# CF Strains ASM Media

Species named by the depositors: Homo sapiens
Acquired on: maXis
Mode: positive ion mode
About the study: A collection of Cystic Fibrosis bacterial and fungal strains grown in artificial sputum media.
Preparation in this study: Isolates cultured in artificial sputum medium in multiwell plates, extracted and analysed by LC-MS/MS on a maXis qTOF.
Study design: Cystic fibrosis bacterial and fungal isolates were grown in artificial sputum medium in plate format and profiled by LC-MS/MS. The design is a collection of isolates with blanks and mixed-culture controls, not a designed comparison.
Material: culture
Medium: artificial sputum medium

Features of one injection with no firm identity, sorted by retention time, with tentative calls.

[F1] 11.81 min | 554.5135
peak_mz = 79.998; rel_int = 6
peak_mz = 82.063; rel_int = 6
peak_mz = 82.076; rel_int = 8
peak_mz = 83.051; rel_int = 7
peak_mz = 87.044; rel_int = 9; ion = C4H7O2+
peak_mz = 95.086; rel_int = 7; ion = C7H11+
peak_mz = 97.102; rel_int = 6; ion = C7H13+
peak_mz = 111.114; rel_int = 6
peak_mz = 134.087; rel_int = 7
peak_mz = 135.116; rel_int = 8; ion = C10H15+
peak_mz = 149.131; rel_int = 7; ion = C11H17+
peak_mz = 151.150; rel_int = 6
peak_mz = 165.159; rel_int = 7
peak_mz = 212.002; rel_int = 6
peak_mz = 239.165; rel_int = 8; ion = C14H23O3+
peak_mz = 251.213; rel_int = 7
peak_mz = 252.269; rel_int = 34; ion = C17H34N+
peak_mz = 253.275; rel_int = 6
peak_mz = 264.267; rel_int = 100; ion = C18H34N+
peak_mz = 265.270; rel_int = 54
peak_mz = 266.275; rel_int = 9
peak_mz = 272.249; rel_int = 13
peak_mz = 282.277; rel_int = 27; ion = C18H36NO+
peak_mz = 283.282; rel_int = 13
peak_mz = 284.295; rel_int = 6; ion = C18H38NO+
peak_mz = 318.299; rel_int = 6; ion = C18H40NO3+
peak_mz = 405.315; rel_int = 6
peak_mz = 499.451; rel_int = 7
peak_mz = 507.496; rel_int = 6
peak_mz = 518.490; rel_int = 13; ion = C34H64NO2+ (loss of 2 H2O)
peak_mz = 536.500; rel_int = 7; ion = C34H66NO3+ (loss of H2O)
peak_mz = 538.506; rel_int = 6
peak_mz = 551.353; rel_int = 9
peak_mz = 551.630; rel_int = 13
peak_mz = 552.234; rel_int = 7
peak_mz = 552.633; rel_int = 16
ID: Likely the lipid Cer 34:1;O3 (C34H67NO4, [M+H]+).

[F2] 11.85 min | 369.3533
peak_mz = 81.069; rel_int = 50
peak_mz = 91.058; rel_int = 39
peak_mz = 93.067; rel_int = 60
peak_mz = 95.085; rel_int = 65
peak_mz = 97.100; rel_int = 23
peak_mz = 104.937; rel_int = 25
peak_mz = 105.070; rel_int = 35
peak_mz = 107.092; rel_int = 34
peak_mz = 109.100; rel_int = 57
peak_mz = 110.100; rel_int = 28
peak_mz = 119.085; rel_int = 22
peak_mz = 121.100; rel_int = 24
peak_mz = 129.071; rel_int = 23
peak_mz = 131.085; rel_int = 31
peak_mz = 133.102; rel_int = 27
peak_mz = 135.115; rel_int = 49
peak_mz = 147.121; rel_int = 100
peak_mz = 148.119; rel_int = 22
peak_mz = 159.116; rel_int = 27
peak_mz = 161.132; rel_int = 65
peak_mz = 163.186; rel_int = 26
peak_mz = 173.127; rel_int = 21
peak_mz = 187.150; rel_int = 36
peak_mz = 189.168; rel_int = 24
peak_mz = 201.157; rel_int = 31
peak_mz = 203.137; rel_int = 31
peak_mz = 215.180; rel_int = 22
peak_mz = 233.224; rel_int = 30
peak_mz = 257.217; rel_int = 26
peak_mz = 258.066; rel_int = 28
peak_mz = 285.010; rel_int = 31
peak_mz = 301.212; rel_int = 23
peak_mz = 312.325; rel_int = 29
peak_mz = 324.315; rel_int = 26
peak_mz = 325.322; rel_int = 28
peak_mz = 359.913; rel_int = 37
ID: Tentative composition C27H45+.

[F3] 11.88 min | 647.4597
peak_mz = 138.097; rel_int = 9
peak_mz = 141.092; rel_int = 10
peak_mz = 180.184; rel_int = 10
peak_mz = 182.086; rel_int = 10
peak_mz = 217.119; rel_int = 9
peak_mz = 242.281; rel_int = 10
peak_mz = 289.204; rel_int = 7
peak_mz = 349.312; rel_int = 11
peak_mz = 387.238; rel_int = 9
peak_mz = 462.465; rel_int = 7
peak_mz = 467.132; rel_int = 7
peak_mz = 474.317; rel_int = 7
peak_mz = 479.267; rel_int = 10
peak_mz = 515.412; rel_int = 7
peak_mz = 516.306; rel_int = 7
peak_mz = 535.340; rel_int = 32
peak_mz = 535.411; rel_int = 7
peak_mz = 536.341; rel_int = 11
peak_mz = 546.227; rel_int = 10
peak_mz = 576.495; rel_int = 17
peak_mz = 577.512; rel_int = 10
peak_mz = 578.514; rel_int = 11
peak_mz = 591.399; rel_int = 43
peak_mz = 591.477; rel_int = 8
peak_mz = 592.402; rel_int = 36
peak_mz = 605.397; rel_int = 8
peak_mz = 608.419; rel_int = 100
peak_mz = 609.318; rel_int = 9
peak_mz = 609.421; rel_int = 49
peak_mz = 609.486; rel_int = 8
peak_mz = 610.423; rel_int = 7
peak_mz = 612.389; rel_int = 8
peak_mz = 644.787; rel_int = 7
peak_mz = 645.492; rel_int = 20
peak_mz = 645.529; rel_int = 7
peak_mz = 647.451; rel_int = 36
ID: Tentative composition C42H64O3P+.
